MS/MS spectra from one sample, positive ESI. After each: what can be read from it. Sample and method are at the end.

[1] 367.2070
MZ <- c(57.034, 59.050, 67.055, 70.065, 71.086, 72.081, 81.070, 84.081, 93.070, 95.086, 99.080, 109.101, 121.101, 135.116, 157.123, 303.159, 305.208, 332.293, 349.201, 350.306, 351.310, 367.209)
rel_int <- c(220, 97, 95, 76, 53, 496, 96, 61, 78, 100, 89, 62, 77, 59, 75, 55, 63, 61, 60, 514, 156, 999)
Small ions: 135.116 C10H15+, 109.101 C8H13+, 95.086 C7H11+, 93.070 C7H9+, 84.081 C5H10N+, 81.070 C6H9+, 72.081 C4H10N+, 71.086 C5H11+, 70.065 C4H8N+, 67.055 C5H7+, 59.050 C3H7O+, 57.034 C3H5O+. It comes off at 253 s.

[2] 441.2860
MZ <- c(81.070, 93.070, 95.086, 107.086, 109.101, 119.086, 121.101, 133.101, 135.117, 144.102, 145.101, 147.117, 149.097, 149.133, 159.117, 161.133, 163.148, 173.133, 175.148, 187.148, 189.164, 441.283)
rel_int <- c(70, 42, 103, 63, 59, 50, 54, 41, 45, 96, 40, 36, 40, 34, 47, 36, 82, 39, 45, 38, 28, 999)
Small ions: 173.133 C13H17+, 163.148 C12H19+, 161.133 C12H17+, 159.117 C12H15+, 149.133 C11H17+, 149.097 C10H13O+, 147.117 C11H15+, 145.101 C11H13+, 135.117 C10H15+, 119.086 C9H11+, 109.101 C8H13+, 107.086 C8H11+, 95.086 C7H11+, 93.070 C7H9+, 81.070 C6H9+. It comes off at 257 s.

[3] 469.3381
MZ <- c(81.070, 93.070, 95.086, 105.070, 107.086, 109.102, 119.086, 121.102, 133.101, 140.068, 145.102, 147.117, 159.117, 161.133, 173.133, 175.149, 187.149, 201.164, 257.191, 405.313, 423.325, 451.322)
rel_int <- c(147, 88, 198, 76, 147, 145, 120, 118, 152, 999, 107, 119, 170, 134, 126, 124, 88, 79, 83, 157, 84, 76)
Small ions: 173.133 C13H17+, 161.133 C12H17+, 159.117 C12H15+, 147.117 C11H15+, 145.102 C11H13+, 119.086 C9H11+, 109.102 C8H13+, 107.086 C8H11+, 105.070 C8H9+, 95.086 C7H11+, 93.070 C7H9+, 81.070 C6H9+. Tentative formulas, best first: C24H45N4O5+ (score 0.11, explains 100%). It comes off at 254 s.

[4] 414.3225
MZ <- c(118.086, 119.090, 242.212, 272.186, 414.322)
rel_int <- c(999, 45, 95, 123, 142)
Tentative composition C23H44NO5+. Estimated probability 0.88. It comes off at 248 s.
Peak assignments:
- m/z 118.086 C5H12NO2+
- m/z 242.212 C14H28NO2+ (C9H16O3 lost)
- m/z 272.186 C14H26NO4+ (C9H18O lost)
- m/z 414.322 C23H44NO5+ (precursor)

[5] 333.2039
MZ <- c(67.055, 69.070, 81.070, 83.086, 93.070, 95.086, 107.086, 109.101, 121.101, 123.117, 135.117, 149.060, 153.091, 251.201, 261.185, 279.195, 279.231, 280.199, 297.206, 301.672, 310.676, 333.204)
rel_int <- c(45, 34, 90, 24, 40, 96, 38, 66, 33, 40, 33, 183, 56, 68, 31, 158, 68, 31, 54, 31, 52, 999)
Small ions: 135.117 C10H15+, 123.117 C9H15+, 109.101 C8H13+, 107.086 C8H11+, 95.086 C7H11+, 93.070 C7H9+, 83.086 C6H11+, 81.070 C6H9+, 69.070 C5H9+, 67.055 C5H7+. Tentative formulas, best first: C20H29O4+ (score 0.18, explains 82%). It comes off at 257 s.

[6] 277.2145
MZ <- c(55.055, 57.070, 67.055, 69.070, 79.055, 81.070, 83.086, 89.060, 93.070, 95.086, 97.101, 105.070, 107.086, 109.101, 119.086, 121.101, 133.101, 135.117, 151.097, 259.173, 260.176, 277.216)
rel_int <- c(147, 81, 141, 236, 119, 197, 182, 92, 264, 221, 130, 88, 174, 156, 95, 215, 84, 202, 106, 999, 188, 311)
Composition C18H29O2+; not identified further. Class: Fatty Acyls. Estimated probability 1.00. It comes off at 245 s.
Peak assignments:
- m/z 55.055 C4H7+
- m/z 57.070 C4H9+
- m/z 67.055 C5H7+
- m/z 69.070 C5H9+
- m/z 79.055 C6H7+ (C12H22O2 lost)
- m/z 81.070 C6H9+ (C12H20O2 lost)
- m/z 83.086 C6H11+ (C12H18O2 lost)
- m/z 93.070 C7H9+ (C11H20O2 lost)
- m/z 95.086 C7H11+ (C11H18O2 lost)
- m/z 97.101 C7H13+ (C11H16O2 lost)
- m/z 105.070 C8H9+ (C10H20O2 lost)
- m/z 107.086 C8H11+ (C10H18O2 lost)
- m/z 109.101 C8H13+ (C10H16O2 lost)
- m/z 119.086 C9H11+ (C9H18O2 lost)
- m/z 135.117 C10H15+ (C8H14O2 lost)
- m/z 277.216 C18H29O2+ (precursor)

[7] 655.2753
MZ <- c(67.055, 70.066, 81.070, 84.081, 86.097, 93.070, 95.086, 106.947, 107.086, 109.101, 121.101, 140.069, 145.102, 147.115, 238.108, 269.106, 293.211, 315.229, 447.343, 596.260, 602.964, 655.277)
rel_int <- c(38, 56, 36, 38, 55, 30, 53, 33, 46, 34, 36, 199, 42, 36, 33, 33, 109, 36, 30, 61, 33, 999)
Tentative composition C36H39N4O8+. This scan alone may not settle the call. Estimated probability 0.69. It comes off at 255 s.
Peak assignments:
- m/z 67.055 C5H7+
- m/z 70.066 C4H8N+
- m/z 81.070 C6H9+
- m/z 84.081 C5H10N+
- m/z 86.097 C5H12N+
- m/z 93.070 C7H9+
- m/z 95.086 C7H11+
- m/z 107.086 C8H11+
- m/z 109.101 C8H13+
- m/z 140.069 C5H8N4O+•
- m/z 145.102 C11H13+
- m/z 238.108 C12H16NO4+
- m/z 269.106 C19H13N2+
- m/z 293.211 C18H29O3+
- m/z 596.260 C34H36N4O6+•
- m/z 655.277 C36H39N4O8+ (precursor)

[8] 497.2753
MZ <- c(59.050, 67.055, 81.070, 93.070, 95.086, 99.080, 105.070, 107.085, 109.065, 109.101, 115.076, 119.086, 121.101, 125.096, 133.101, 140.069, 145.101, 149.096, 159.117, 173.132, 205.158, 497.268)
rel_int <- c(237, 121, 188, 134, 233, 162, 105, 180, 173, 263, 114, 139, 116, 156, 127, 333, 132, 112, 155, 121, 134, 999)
Small ions: 173.132 C13H17+, 159.117 C12H15+, 145.101 C11H13+, 119.086 C9H11+, 109.101 C8H13+, 107.085 C8H11+, 105.070 C8H9+, 95.086 C7H11+, 93.070 C7H9+, 81.070 C6H9+, 67.055 C5H7+, 59.050 C3H7O+. It comes off at 243 s.

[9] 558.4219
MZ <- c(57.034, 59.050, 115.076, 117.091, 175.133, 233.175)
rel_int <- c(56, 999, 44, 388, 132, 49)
[M+NH4]+ of C27H56O10, probably PPG (9), CC(O)COC(C)COC(C)COC(C)COC(C)COC(C)COC(C)COC(C)COC(C)CO. Class: Organooxygen compounds. Estimated probability 0.89. It comes off at 257 s.
Peak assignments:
- m/z 57.034 C3H5O+
- m/z 59.050 C3H7O+
- m/z 115.076 C6H11O2+
- m/z 117.091 C6H13O2+
- m/z 175.133 C9H19O3+
- m/z 233.175 C12H25O4+
Ranked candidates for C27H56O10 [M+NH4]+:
- 0.89 PPG (9), CC(O)COC(C)COC(C)COC(C)COC(C)COC(C)COC(C)COC(C)COC(C)CO
- 0.11 something else

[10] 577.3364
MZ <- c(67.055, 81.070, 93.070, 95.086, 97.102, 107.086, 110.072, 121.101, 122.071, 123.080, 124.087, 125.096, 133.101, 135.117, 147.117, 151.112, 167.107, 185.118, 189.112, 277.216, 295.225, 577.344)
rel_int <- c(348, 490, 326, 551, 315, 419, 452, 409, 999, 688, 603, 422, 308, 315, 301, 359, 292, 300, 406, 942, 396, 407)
Tentative composition C30H50NaO9+. Another ion of the same compound would help confirm this. Estimated probability 0.65. It comes off at 252 s.
Peak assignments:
- m/z 67.055 C5H7+
- m/z 81.070 C6H9+
- m/z 93.070 C7H9+
- m/z 95.086 C7H11+
- m/z 97.102 C7H13+
- m/z 107.086 C8H11+
- m/z 123.080 C8H11O+
- m/z 125.096 C8H13O+
- m/z 135.117 C10H15+
- m/z 147.117 C11H15+
- m/z 151.112 C10H15O+
- m/z 167.107 C10H15O2+
- m/z 185.118 C10H17O3+
- m/z 189.112 C9H17O4+

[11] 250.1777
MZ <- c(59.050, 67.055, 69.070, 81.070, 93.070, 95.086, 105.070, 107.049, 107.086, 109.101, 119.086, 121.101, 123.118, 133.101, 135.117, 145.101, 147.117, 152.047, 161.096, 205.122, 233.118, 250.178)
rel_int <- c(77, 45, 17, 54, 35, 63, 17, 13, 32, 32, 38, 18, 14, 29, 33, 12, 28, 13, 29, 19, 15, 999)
[M+Na]+ of C13H25NO2; a weak lead is 13-aminotridec-8-enoic acid, NCCCCC=CCCCCCCC(=O)O or something close to it. Class: Fatty Acyls. Another ion of the same compound would help confirm this. Estimated probability 0.61. It comes off at 247 s.
Peak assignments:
- m/z 59.050 C3H7O+ (C10H18NNaO lost)
- m/z 67.055 C5H7+ (C8H18NNaO2 lost)
- m/z 69.070 C5H9+ (C8H16NNaO2 lost)
- m/z 81.070 C6H9+ (C7H16NNaO2 lost)
- m/z 93.070 C7H9+ (C6H16NNaO2 lost)
- m/z 95.086 C7H11+ (C6H14NNaO2 lost)
- m/z 105.070 C8H9+ (C5H16NNaO2 lost)
- m/z 107.049 C7H7O+ (C6H18NNaO lost)
- m/z 107.086 C8H11+ (C5H14NNaO2 lost)
- m/z 109.101 C8H13+ (C5H12NNaO2 lost)
- m/z 119.086 C9H11+ (C4H14NNaO2 lost)
- m/z 123.118 C9H15+ (C4H10NNaO2 lost)
- m/z 135.117 C10H15+ (C3H10NNaO2 lost)
- m/z 145.101 C11H13+ (C2H12NNaO2 lost)
- m/z 147.117 C11H15+ (C2H10NNaO2 lost)
- m/z 250.178 C13H25NNaO2+ (precursor)

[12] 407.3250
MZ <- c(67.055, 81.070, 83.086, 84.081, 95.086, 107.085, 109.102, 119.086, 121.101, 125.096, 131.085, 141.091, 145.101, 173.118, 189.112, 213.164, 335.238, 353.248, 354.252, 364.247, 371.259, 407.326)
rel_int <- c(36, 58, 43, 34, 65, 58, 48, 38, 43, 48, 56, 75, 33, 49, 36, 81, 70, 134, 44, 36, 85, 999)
Small ions: 145.101 C11H13+, 131.085 C10H11+, 119.086 C9H11+, 109.102 C8H13+, 107.085 C8H11+, 95.086 C7H11+, 84.081 C5H10N+, 83.086 C6H11+, 81.070 C6H9+, 67.055 C5H7+. It comes off at 254 s.

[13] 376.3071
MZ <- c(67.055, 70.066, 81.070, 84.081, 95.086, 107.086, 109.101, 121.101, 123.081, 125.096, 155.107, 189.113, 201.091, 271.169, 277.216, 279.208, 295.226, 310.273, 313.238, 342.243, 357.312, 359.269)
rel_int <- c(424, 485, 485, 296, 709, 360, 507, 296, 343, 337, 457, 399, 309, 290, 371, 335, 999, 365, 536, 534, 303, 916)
Composition C20H42NO5+; not identified further. Class: Fatty Acyls. This scan alone may not settle the call. Estimated probability 0.91. It comes off at 249 s.
Peak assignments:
- m/z 67.055 C5H7+
- m/z 81.070 C6H9+
- m/z 95.086 C7H11+
- m/z 107.086 C8H11+
- m/z 109.101 C8H13+
- m/z 123.081 C8H11O+
- m/z 125.096 C8H13O+
- m/z 155.107 C9H15O2+
- m/z 189.113 C9H17O4+ (C11H25NO lost)
- m/z 277.216 C18H29O2+ (C2H13NO3 lost)
- m/z 295.226 C18H31O3+ (C2H11NO2 lost)
- m/z 310.273 C19H36NO2+ (CH6O3 lost)
- m/z 313.238 C18H33O4+ (C2H9NO lost)

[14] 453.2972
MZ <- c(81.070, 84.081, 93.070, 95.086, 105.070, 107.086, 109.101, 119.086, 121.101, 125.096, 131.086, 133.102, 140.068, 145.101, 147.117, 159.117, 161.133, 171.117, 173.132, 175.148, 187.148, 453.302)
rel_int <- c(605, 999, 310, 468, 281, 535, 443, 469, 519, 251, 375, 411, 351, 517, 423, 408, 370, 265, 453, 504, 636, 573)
Tentative formulas, best first: C24H41N2O6+ (score 0.72, explains 96%). If right, neutral C24H40N2O6, [M+H]+. Assuming C24H41N2O6+: fragment formulas: 187.148 C14H19+, 175.148 C13H19+, 173.132 C13H17+, 171.117 C13H15+, 161.133 C12H17+, 159.117 C12H15+, 147.117 C11H15+, 145.101 C11H13+, 131.086 C10H11+, 125.096 C8H13O+, 119.086 C9H11+, 109.101 C8H13+, 107.086 C8H11+, 105.070 C8H9+, 95.086 C7H11+, 93.070 C7H9+, 84.081 C5H10N+, 81.070 C6H9+. It comes off at 243 s.

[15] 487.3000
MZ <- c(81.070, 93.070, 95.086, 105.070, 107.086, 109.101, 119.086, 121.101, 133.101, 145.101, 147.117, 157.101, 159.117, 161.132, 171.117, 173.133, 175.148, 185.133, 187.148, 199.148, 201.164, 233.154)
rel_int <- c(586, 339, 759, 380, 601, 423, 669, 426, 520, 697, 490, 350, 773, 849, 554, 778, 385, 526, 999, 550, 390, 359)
Small ions: 173.133 C13H17+, 171.117 C13H15+, 161.132 C12H17+, 159.117 C12H15+, 157.101 C12H13+, 147.117 C11H15+, 145.101 C11H13+, 119.086 C9H11+, 109.101 C8H13+, 107.086 C8H11+, 105.070 C8H9+, 95.086 C7H11+, 93.070 C7H9+, 81.070 C6H9+. Tentative formulas, best first: C28H43N2O3S+ (score 0.12, explains 100%); C36H39O+ (score 0.12, explains 96%). It comes off at 248 s.

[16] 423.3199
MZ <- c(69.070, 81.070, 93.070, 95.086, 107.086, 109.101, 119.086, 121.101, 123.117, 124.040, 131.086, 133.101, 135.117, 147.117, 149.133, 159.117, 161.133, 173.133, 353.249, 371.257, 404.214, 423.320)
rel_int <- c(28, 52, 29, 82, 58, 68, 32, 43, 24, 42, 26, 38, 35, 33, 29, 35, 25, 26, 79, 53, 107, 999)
Likely formula C24H42N2O4 ([M+H]+, ion C24H43N2O4+). This scan alone may not settle the call. Estimated probability 0.75. It comes off at 250 s.
Peak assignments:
- m/z 69.070 C5H9+
- m/z 81.070 C6H9+
- m/z 93.070 C7H9+
- m/z 95.086 C7H11+
- m/z 107.086 C8H11+
- m/z 109.101 C8H13+
- m/z 119.086 C9H11+
- m/z 123.117 C9H15+
- m/z 124.040 C6H6NO2+
- m/z 131.086 C10H11+
- m/z 135.117 C10H15+
- m/z 147.117 C11H15+
- m/z 149.133 C11H17+
- m/z 159.117 C12H15+
- m/z 161.133 C12H17+
- m/z 173.133 C13H17+
- m/z 423.320 C24H43N2O4+ (precursor)

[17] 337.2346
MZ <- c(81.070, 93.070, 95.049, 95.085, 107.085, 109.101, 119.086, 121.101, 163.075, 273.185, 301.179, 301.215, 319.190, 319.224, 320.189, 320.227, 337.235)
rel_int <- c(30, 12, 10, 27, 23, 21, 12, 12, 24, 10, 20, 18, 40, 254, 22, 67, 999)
Tentative composition C18H34NaO4+. Estimated probability 0.72. It comes off at 252 s.
Peak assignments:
- m/z 81.070 C6H9+
- m/z 93.070 C7H9+
- m/z 95.049 C6H7O+
- m/z 95.085 C7H11+
- m/z 107.085 C8H11+
- m/z 109.101 C8H13+
- m/z 119.086 C9H11+
- m/z 319.224 C18H32NaO3+ (H2O lost)
- m/z 337.235 C18H34NaO4+ (precursor)

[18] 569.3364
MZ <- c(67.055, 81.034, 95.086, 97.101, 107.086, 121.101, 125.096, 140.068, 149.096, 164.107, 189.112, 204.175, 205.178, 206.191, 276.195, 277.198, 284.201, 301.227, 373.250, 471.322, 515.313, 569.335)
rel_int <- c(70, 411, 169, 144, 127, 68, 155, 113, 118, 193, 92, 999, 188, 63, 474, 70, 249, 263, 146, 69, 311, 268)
Small ions: 107.086 C8H11+, 97.101 C7H13+, 95.086 C7H11+, 67.055 C5H7+. It comes off at 252 s.

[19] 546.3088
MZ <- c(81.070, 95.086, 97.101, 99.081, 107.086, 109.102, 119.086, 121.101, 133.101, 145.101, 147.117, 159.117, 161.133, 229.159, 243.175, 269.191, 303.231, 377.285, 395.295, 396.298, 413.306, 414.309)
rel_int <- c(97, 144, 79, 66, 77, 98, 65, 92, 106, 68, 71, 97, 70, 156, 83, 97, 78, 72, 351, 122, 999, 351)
Tentative composition C27H48NO8S+. It comes off at 253 s.

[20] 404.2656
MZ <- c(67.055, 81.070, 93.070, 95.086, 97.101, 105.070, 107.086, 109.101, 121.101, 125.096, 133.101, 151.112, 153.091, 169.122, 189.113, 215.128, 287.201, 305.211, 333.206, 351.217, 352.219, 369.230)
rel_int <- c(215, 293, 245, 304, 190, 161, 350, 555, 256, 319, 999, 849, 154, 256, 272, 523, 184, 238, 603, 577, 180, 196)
Tentative composition C20H38NO7+. This scan alone may not settle the call. Estimated probability 0.57. It comes off at 245 s.
Peak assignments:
- m/z 67.055 C5H7+
- m/z 81.070 C6H9+
- m/z 93.070 C7H9+
- m/z 95.086 C7H11+
- m/z 97.101 C7H13+
- m/z 105.070 C8H9+
- m/z 107.086 C8H11+
- m/z 109.101 C8H13+
- m/z 125.096 C8H13O+
- m/z 151.112 C10H15O+
- m/z 153.091 C9H13O2+
- m/z 169.122 C10H17O2+
- m/z 189.113 C9H17O4+
- m/z 215.128 C11H19O4+ (C9H19NO3 lost)
- m/z 287.201 C19H27O2+ (CH11NO5 lost)
- m/z 305.211 C19H29O3+ (CH9NO4 lost)
- m/z 333.206 C20H29O4+ (H9NO3 lost)
- m/z 351.217 C20H31O5+ (2 H2O + NH3 lost)
- m/z 369.230 C20H33O6+ (H2O + NH3 lost)

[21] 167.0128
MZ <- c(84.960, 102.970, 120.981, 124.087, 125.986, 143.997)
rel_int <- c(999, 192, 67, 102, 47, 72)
Likely calcium adduct ion: CaC5H7N2O2+. Estimated probability 0.86. It comes off at 247 s.

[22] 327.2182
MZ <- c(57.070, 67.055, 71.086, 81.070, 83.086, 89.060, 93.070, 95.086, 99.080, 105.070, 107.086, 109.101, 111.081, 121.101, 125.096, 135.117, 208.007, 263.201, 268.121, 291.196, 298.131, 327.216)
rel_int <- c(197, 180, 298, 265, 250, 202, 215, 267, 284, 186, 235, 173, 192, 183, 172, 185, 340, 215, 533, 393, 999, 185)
Tentative composition C18H31O5+. This scan alone may not settle the call. Estimated probability 0.86. It comes off at 249 s.
Peak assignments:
- m/z 57.070 C4H9+
- m/z 67.055 C5H7+
- m/z 71.086 C5H11+
- m/z 81.070 C6H9+
- m/z 83.086 C6H11+
- m/z 93.070 C7H9+
- m/z 95.086 C7H11+
- m/z 99.080 C6H11O+
- m/z 105.070 C8H9+
- m/z 107.086 C8H11+
- m/z 109.101 C8H13+
- m/z 111.081 C7H11O+
- m/z 125.096 C8H13O+
- m/z 135.117 C10H15+ (C8H16O5 lost)
- m/z 263.201 C17H27O2+ (CH2O2 + H2O lost)
- m/z 291.196 C18H27O3+ (2 H2O lost)
- m/z 327.216 C18H31O5+ (precursor)

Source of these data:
Source: Mus musculus
Instrument: Q Exactive
Study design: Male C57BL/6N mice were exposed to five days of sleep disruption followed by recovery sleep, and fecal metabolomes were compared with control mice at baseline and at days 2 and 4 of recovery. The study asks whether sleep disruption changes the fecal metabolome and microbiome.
Method: C18 UHPLC, Q Exactive, positive mode
Material: feces
Strain: C57BL/6N
Data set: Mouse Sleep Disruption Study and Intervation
